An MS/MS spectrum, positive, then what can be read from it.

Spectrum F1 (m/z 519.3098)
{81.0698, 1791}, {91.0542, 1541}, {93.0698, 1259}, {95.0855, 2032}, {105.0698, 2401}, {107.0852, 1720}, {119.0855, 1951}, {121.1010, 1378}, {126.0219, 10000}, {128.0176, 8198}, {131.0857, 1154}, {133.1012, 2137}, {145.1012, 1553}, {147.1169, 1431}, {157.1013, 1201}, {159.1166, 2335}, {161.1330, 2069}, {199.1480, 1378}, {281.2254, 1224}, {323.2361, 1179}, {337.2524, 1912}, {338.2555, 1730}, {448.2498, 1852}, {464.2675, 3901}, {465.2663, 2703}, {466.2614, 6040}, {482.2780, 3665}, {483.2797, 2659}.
Likely formula C25H43NO7S ([M+NH4]+, ion C25H47N2O7S+). This scan alone may not settle the call. Retention 4.7 min.
Structure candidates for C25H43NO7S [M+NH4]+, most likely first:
- 26% CC(CC(=O)NCCS(=O)(=O)O)C1CCC2C3C(O)CC4CC(O)CCC4(C)C3CC(O)C12C
- 74% other
Peak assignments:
- m/z 466.2614 C25H40NO5S+
- m/z 464.2675 C22H42NO7S+
- m/z 448.2498 C25H38NO4S+
- m/z 338.2555 C19H34N2O3+•
- m/z 281.2254 C21H29+
- m/z 199.1480 C15H19+
- m/z 161.1330 C12H17+
- m/z 159.1166 C12H15+
- m/z 157.1013 C12H13+
- m/z 147.1169 C11H15+
- m/z 145.1012 C11H13+
- m/z 133.1012 C10H13+
- m/z 131.0857 C10H11+
- m/z 126.0219 C2H8NO3S+
- m/z 121.1010 C9H13+
- m/z 119.0855 C9H11+
- m/z 107.0852 C8H11+
- m/z 105.0698 C8H9+
- m/z 95.0855 C7H11+
- m/z 93.0698 C7H9+
- m/z 91.0542 C7H7+
- m/z 81.0698 C6H9+

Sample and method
Organism: Mus musculus
Acquired on: Q Exactive
Extract: 70% methanol
Material: gallbladder
Project: BAAT knockout mouse metabolome
Repository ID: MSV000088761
